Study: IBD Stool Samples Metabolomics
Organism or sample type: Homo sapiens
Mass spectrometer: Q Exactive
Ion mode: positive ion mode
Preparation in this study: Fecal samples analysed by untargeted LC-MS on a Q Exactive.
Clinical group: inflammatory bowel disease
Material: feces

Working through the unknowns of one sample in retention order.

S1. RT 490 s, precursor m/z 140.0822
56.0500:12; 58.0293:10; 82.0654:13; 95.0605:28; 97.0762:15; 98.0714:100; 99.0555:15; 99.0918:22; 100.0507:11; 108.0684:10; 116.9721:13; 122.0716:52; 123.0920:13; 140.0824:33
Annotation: C6H10N3O+; most likely C6H9N3O as [M+H]+. No structure assigned.
Assigned peaks: 140.0824 C6H10N3O+ (precursor) | 122.0716 C6H8N3+ | 100.0507 C3H6N3O+ | 99.0555 C4H7N2O+ | 98.0714 C4H8N3+ | 97.0762 C5H9N2+ | 95.0605 C5H7N2+ | 82.0654 C5H8N+ | 58.0293 C2H4NO+ | 56.0500 C3H6N+

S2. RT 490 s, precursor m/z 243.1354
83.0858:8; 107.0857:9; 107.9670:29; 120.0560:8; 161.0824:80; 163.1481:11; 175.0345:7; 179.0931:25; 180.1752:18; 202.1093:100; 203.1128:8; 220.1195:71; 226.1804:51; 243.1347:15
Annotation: Ion formula C12H15N6+; adduct and structure open. Another ion of the same compound would help confirm this.

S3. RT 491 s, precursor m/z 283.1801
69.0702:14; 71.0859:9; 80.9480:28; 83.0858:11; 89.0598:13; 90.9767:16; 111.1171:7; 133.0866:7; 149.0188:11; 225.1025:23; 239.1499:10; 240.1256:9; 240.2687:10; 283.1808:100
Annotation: Best ion formula, uncertain: C18H23N2O+. A better scan would help confirm this.

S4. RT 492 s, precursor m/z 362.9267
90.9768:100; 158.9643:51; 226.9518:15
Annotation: Likely salt cluster ion: C5H5O10Na6+.

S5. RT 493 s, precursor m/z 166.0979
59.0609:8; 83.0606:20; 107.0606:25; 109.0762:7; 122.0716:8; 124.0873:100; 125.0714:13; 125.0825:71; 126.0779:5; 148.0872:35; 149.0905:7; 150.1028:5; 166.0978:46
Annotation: C8H12N3O+; most likely C8H11N3O as [M+H]+. No structure assigned.
Assigned peaks: 166.0978 C8H12N3O+ (precursor) | 148.0872 C8H10N3+ | 125.0714 C6H9N2O+ | 124.0873 C6H10N3+ | 122.0716 C6H8N3+ | 109.0762 C6H9N2+ | 107.0606 C6H7N2+ | 83.0606 C4H7N2+ | 59.0609 C2H7N2+
Chance of each structure for C8H11N3O [M+H]+: N-(2,5-dimethylpyrimidin-4-yl)acetamide, CC(=O)Nc1nc(C)ncc1C (in silico): 9% | CC(=O)Nc1cnc(C)nc1C (in silico): 4% | CC(=O)Nc1nc(C)cnc1C (in silico): 4% | something else: 83%

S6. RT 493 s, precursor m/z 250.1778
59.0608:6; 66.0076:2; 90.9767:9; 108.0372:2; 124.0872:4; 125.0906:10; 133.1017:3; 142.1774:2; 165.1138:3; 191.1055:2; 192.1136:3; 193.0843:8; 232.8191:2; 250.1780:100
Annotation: Ion formula C13H25NNaO2+; adduct and structure open. Another ion of the same compound would help confirm this.

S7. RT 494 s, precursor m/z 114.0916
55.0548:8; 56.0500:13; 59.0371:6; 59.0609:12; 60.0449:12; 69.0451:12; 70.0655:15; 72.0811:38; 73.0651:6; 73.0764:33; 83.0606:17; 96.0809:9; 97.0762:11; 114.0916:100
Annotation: C6H12NO+; most likely C6H11NO as [M+H]+. No structure assigned.
Assigned peaks: 114.0916 C6H12NO+ (precursor) | 96.0809 C6H10N+ | 73.0651 C4H9O+ | 72.0811 C4H10N+ | 70.0655 C4H8N+ | 60.0449 C2H6NO+ | 56.0500 C3H6N+ | 55.0548 C4H7+

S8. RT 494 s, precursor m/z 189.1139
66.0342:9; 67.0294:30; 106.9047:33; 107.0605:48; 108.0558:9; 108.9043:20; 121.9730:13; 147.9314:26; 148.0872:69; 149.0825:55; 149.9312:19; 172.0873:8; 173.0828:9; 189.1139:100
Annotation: Best ion formula, uncertain: C10H13N4+.
Assigned peaks: 189.1139 C10H13N4+ (precursor) | 173.0828 C9H9N4+ | 172.0873 C10H10N3+ | 149.0825 C7H9N4+ | 148.0872 C8H10N3+ | 108.0558 C5H6N3+ | 107.0605 C6H7N2+ | 67.0294 C3H3N2+ | 66.0342 C4H4N+

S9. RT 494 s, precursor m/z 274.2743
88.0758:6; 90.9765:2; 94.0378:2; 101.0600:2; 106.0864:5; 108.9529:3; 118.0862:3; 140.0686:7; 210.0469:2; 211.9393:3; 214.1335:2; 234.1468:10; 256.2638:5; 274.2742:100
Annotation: Best ion formula, uncertain: C16H36NO2+.

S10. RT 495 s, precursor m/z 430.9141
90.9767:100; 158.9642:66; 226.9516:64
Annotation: Likely salt cluster ion: C6H6O12Na7+.

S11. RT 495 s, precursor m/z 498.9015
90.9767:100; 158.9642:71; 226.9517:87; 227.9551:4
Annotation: Likely salt cluster ion: C7H3O10F6Na6+.

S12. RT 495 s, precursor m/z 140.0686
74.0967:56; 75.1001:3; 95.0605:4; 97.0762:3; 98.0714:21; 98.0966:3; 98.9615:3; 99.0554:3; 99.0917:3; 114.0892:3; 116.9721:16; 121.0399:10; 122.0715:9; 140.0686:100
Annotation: Low-mass fragments fit 98.0714 C4H8N3+, 95.0605 C5H7N2+. No formula scored well. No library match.

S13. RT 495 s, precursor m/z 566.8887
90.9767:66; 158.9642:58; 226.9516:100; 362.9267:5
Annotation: Likely inorganic or metal-containing ion.

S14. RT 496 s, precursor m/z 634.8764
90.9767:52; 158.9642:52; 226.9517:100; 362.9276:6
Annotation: Likely inorganic or metal-containing ion.

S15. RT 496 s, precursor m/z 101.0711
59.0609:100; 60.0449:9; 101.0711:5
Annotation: C4H9N2O+; most likely C4H8N2O as [M+H]+. No structure assigned. Class: Carboxylic acids and derivatives.
Assigned peaks: 101.0711 C4H9N2O+ (precursor) | 60.0449 C2H6NO+ | 59.0609 C2H7N2+
Chance of each structure for C4H8N2O [M+H]+: N-(1-aminoethylidene)acetamide, CC(=O)N=C(C)N: 14% | N-(methyliminomethyl)acetamide, CN=CNC(C)=O: 5% | something else: 81%
